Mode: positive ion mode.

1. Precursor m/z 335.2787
mz:57.070 i:24.1 ion:C4H9+ / mz:71.086 i:25.9 ion:C5H11+ / mz:85.101 i:26.8 ion:C6H13+ / mz:89.060 i:100.0 / mz:107.070 i:7.3 ion:C4H11O3+ /
mz:133.086 i:29.4 / mz:151.097 i:4.4 ion:C6H15O4+ (C12H24O lost) / mz:177.112 i:5.0 / mz:195.123 i:14.3 ion:C8H19O5+ (C10H20 lost) / mz:335.280 i:4.6 ion:C18H39O5+ precursor
Annotation: [M+H]+ of C18H38O5; a weak lead is 2-[2-[2-(2-decoxyethoxy)ethoxy]ethoxy]ethanol, CCCCCCCCCCOCCOCCOCCOCCO or something close to it. RT = 6.4 min.
Chance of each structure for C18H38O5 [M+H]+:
- 2-[2-[2-(2-decoxyethoxy)ethoxy]ethoxy]ethanol, CCCCCCCCCCOCCOCCOCCOCCO 70%
- not listed 30%

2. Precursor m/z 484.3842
mz:57.070 i:17.5 ion:C4H9+ / mz:71.086 i:23.3 ion:C5H11+ / mz:73.065 i:5.8 ion:C4H9O+ / mz:85.101 i:24.8 ion:C6H13+ / mz:87.044 i:4.1 ion:C4H7O2+ /
mz:89.060 i:100.0 ion:C4H9O2+ / mz:133.086 i:48.6 ion:C6H13O3+ / mz:177.112 i:15.4 ion:C8H17O4+ / mz:229.216 i:6.7 ion:C14H29O2+ / mz:273.242 i:4.3 /
mz:327.201 i:5.9 ion:C14H31O8+ (C10H23N lost) / mz:467.358 i:8.8 ion:C24H51O8+ (NH3 lost)
Annotation: [M+NH4]+ of C24H50O8; a weak lead is CCCCCCCCCCOCCOCCOCCOCCOCCOCCOCCO or something close to it. Likely class: Organooxygen compounds. RT = 6.4 min.
Chance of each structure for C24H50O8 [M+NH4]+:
- CCCCCCCCCCOCCOCCOCCOCCOCCOCCOCCO 68%
- not listed 32%

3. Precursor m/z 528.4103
mz:57.070 i:22.4 ion:C4H9+ / mz:71.086 i:27.0 ion:C5H11+ / mz:73.065 i:8.5 ion:C4H9O+ / mz:85.101 i:26.4 ion:C6H13+ / mz:87.044 i:4.5 ion:C4H7O2+ /
mz:89.060 i:100.0 ion:C4H9O2+ / mz:99.117 i:5.1 ion:C7H15+ / mz:117.091 i:6.1 ion:C6H13O2+ / mz:133.086 i:51.1 ion:C6H13O3+ / mz:177.112 i:19.0 ion:C8H17O4+ /
mz:229.216 i:8.7 ion:C14H29O2+ / mz:371.229 i:4.3 / mz:447.347 i:4.4 / mz:511.383 i:7.6 ion:C26H55O9+ (NH3 lost)
Annotation: [M+NH4]+ of C26H54O9; probably CCCCCCCCCCOCCOCCOCCOCCOCCOCCOCCOCCO or a near isomer. RT = 6.4 min.
Chance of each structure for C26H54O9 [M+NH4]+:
- CCCCCCCCCCOCCOCCOCCOCCOCCOCCOCCOCCO 71%
- not listed 29%

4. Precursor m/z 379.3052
mz:57.070 i:22.0 ion:C4H9+ / mz:71.086 i:23.5 ion:C5H11+ / mz:85.101 i:21.5 ion:C6H13+ / mz:89.060 i:100.0 ion:C4H9O2+ / mz:90.977 i:5.7 /
mz:133.086 i:40.9 ion:C6H13O3+ / mz:177.112 i:7.1 ion:C8H17O4+ / mz:239.149 i:8.5 ion:C10H23O6+ (C10H20 lost) / mz:264.268 i:8.3
Annotation: [M+H]+ of C20H42O6; a weak lead is 2-[2-[2-[2-(2-decoxyethoxy)ethoxy]ethoxy]ethoxy]ethanol, CCCCCCCCCCOCCOCCOCCOCCOCCO or something close to it. RT = 6.4 min.
Chance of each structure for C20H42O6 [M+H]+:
- 2-[2-[2-[2-(2-decoxyethoxy)ethoxy]ethoxy]ethoxy]ethanol, CCCCCCCCCCOCCOCCOCCOCCOCCO 62%
- CCCCCCC(C)CCOCCOCCOCCOCCOCCO 3%
- not listed 35%

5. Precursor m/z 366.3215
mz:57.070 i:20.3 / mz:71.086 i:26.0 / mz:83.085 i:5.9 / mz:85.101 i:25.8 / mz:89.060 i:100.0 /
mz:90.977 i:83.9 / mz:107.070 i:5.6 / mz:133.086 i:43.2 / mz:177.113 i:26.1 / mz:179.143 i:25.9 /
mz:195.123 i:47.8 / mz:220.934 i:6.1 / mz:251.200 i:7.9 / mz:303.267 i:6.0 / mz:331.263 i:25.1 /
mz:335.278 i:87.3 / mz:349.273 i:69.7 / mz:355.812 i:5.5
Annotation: Fragments with one fitting formula: 133.086 C6H13O3+, 107.070 C4H11O3+, 89.060 C4H9O2+, 85.101 C6H13+, 83.085 C6H11+, 71.086 C5H11+, 57.070 C4H9+. No formula scored well. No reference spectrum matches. RT = 6.4 min

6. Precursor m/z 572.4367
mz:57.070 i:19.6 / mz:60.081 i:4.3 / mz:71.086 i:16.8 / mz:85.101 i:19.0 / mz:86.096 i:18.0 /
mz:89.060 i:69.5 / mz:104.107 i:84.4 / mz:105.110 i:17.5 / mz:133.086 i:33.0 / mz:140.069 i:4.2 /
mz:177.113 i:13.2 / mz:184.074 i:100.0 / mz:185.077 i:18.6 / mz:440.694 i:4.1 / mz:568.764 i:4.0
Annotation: Fragments with one fitting formula: 104.107 C5H14NO+, 89.060 C4H9O2+, 86.096 C5H12N+, 85.101 C6H13+, 71.086 C5H11+, 57.070 C4H9+. No formula scored well. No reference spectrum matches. RT = 6.4 min

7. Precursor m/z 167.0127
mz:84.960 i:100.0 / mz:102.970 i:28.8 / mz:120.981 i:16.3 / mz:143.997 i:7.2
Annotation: Likely inorganic or metal-containing ion. RT = 6.4 min

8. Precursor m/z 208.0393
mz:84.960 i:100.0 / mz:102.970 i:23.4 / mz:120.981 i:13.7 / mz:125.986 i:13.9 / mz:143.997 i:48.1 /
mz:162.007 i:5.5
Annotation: Likely calcium adduct ion: CaC7H10N3O2+. RT = 6.4 min
